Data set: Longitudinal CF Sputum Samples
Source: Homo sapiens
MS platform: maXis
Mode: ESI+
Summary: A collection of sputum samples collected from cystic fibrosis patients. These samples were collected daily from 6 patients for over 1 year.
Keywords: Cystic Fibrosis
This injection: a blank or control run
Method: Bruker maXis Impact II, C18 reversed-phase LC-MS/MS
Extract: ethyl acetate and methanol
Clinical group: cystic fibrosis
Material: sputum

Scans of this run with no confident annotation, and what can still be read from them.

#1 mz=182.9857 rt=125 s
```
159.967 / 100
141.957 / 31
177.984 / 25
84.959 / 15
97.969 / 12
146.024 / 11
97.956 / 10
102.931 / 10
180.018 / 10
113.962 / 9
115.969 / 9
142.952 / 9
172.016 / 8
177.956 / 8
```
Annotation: Reads as inorganic or metal-containing ion. Estimated probability 0.80.

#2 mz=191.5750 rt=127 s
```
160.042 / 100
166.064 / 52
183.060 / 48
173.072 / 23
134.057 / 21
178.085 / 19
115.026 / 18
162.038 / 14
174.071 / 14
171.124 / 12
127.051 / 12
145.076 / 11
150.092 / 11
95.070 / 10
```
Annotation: Unassigned.

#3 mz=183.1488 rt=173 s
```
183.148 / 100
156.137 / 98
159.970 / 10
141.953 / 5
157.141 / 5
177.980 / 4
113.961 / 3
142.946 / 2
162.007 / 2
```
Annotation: Likely formula C10H18N2O ([M+H]+, ion C10H19N2O+). This scan alone may not settle the call. Estimated probability 0.86.
Peaks:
156.137 C9H18NO+
183.148 C10H19N2O+ precursor

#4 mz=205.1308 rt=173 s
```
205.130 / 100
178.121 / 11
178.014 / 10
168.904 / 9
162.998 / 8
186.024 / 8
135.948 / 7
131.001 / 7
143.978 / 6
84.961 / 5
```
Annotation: The ion is C10H18N2NaO+. This scan alone may not settle the call.

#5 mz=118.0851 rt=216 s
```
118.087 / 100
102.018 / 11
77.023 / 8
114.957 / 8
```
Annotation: Ion formula probably C5H12NO2+. This scan alone may not settle the call.

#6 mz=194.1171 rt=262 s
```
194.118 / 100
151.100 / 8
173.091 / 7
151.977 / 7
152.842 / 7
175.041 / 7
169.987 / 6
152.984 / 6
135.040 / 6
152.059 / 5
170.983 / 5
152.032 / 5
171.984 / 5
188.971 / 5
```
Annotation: Ion formula probably C11H16NO2+.

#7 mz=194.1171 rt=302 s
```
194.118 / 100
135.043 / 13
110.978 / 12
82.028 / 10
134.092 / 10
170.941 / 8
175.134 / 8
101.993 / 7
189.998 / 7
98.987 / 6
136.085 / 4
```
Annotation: Ion formula probably C11H16NO2+.

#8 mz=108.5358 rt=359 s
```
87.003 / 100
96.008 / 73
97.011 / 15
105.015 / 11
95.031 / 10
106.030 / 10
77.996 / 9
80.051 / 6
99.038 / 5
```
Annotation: Unassigned.

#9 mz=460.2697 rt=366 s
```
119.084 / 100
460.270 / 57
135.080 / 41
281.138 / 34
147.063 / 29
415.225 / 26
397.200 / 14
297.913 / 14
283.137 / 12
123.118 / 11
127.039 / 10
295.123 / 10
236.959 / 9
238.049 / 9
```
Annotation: No annotation.

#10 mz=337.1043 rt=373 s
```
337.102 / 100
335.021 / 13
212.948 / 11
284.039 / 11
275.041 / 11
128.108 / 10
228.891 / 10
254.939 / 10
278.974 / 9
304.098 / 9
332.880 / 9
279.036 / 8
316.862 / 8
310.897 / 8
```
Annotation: Ion formula probably C18H18NaO5+. Another ion of the same compound would help confirm this.

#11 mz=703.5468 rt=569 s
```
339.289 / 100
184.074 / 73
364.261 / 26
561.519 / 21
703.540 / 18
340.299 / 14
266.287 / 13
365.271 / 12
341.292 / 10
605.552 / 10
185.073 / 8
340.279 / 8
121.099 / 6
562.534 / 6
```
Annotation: Ion formula probably C39H77NO7P+. The selected precursor is its M+1 isotope peak. Estimated probability 0.79.

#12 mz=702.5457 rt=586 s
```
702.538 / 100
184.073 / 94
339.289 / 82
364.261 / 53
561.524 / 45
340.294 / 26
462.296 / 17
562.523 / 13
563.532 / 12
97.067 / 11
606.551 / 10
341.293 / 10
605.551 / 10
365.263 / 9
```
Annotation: Ion formula probably C39H77NO7P+. Estimated probability 0.74.
Peaks:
339.289 C21H39O3+
462.296 C23H45NO6P+
561.524 C37H69O3+
605.551 C39H73O4+
702.538 C39H77NO7P+ precursor

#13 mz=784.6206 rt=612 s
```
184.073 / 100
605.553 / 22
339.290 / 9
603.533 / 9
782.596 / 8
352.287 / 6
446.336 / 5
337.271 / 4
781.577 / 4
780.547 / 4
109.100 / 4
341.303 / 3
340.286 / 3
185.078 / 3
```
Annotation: Ion formula probably C45H87NO7P+. Estimated probability 0.60.
Peaks:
337.271 C21H37O3+
339.290 C21H39O3+
446.336 C24H49NO4P+
603.533 C39H71O4+
605.553 C39H73O4+

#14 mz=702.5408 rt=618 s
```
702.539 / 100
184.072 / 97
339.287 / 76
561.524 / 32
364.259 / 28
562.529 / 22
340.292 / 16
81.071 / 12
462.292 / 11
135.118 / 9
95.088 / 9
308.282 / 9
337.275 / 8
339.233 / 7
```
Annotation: Ion formula probably C39H77NO7P+. Class: Glycerophospholipids. Estimated probability 0.74.
Peaks:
81.071 C6H9+
135.118 C10H15+
337.275 C21H37O3+
339.233 C23H31O2+
339.287 C21H39O3+
561.524 C37H69O3+
562.529 C33H73NO3P+
702.539 C39H77NO7P+ precursor

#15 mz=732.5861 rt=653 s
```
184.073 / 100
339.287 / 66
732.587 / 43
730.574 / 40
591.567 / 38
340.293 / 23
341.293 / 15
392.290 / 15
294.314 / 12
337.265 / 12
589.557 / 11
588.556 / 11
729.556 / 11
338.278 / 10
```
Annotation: Ion formula probably C41H83NO7P+. Class: Glycerophospholipids. Estimated probability 0.57.
Peaks:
294.314 C20H40N+
338.278 C17H41NO3P+
339.287 C21H39O3+
392.290 C20H43NO4P+
589.557 C39H73O3+
591.567 C39H75O3+
732.587 C41H83NO7P+ precursor

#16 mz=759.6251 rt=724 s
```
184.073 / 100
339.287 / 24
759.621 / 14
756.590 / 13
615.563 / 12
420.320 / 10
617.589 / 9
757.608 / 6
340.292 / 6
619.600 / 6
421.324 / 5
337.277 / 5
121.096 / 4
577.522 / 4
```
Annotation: Formula candidates: C46H83N2O6+ (score 0.15, explains 83%).

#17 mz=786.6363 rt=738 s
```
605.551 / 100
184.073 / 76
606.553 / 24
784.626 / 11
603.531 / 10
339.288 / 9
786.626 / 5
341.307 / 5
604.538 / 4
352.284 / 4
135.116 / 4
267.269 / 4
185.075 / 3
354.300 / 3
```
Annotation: Ion formula probably C45H89NO7P+. Estimated probability 0.58.
Peaks:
339.288 C21H39O3+
352.284 C21H38NO3+
603.531 C39H71O4+
605.551 C39H73O4+
786.626 C45H89NO7P+ precursor

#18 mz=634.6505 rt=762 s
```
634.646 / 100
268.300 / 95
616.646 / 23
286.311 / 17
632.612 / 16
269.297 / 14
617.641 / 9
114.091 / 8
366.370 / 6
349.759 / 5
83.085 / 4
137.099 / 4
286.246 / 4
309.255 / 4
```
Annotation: Likely formula C42H83NO2 ([M+H]+, ion C42H84NO2+). Estimated probability 0.89.
Peaks:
83.085 C6H11+
114.091 C6H12NO+
268.300 C18H38N+
286.311 C18H40NO+
366.370 C24H48NO+
634.646 C42H84NO2+ precursor
Possible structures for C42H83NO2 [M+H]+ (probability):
N-[(2S,3R)-3-hydroxyoctadecan-2-yl]tetracos-15-enamide, CCCCCCCCC=CCCCCCCCCCCCCCC(=O)NC(C)C(O)CCCCCCCCCCCCCCC (30%)
CCCCCCCCC=CCCCCCCCCCCCCCC(=O)NCCCCCCCCCCCCCCCCCCO (in silico) (3%)
something else (67%)

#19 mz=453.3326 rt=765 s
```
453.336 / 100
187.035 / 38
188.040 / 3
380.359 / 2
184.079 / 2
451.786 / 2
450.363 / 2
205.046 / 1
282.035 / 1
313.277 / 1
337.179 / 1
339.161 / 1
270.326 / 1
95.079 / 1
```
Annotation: Ion formula probably C28H46NaO3+. Another ion of the same compound would help confirm this. Estimated probability 0.81.
Peaks:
187.035 C9H8NaO3+
453.336 C28H46NaO3+ precursor

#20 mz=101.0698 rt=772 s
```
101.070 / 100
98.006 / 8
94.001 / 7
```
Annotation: Ion formula probably C4H9N2O+. Possibly formed in the source.

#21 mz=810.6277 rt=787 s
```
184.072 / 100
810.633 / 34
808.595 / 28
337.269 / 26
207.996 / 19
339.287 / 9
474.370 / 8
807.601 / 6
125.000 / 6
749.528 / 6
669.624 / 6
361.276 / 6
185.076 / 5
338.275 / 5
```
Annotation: Likely formula C47H88NO7P ([M+H]+, ion C47H89NO7P+). Class: Glycerophospholipids. Estimated probability 0.85.
Peaks:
125.000 C2H6O4P+
339.287 C21H39O3+
474.370 C26H53NO4P+
810.633 C47H89NO7P+ precursor

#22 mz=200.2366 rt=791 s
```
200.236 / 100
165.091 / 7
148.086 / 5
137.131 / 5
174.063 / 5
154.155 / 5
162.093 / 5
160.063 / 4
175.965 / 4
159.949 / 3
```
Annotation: Ion formula probably C13H30N+.

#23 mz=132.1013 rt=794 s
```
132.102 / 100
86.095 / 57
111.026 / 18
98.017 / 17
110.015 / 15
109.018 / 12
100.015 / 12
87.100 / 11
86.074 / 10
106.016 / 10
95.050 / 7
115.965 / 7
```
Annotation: Likely formula C6H13NO2 ([M+H]+, ion C6H14NO2+).

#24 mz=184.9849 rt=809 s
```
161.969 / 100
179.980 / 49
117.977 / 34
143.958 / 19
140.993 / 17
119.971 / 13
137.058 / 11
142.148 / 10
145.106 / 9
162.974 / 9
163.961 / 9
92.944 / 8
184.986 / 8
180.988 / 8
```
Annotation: Reads as inorganic or metal-containing ion. Estimated probability 0.80.

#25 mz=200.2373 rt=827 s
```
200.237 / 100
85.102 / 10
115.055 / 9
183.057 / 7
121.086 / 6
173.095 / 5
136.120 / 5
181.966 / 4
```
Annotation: Ion formula probably C13H30N+.

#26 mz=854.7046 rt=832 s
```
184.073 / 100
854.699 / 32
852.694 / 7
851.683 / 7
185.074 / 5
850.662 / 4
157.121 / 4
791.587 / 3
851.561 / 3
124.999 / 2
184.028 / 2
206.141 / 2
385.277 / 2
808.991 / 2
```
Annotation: Likely formula C50H96NO7P ([M+H]+, ion C50H97NO7P+). Estimated probability 0.77.

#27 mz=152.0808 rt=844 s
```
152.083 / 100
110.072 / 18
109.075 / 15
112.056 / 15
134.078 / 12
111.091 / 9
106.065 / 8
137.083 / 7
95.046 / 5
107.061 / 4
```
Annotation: Ion formula probably C7H10N3O+.

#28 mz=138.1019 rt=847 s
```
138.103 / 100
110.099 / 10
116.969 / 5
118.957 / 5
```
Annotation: Ion formula probably C7H12N3+. This scan alone may not settle the call.

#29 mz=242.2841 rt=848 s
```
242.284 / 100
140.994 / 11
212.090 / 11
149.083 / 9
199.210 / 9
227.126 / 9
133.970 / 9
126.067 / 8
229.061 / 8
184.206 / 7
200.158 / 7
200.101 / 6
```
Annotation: Ion formula probably C16H36N+.
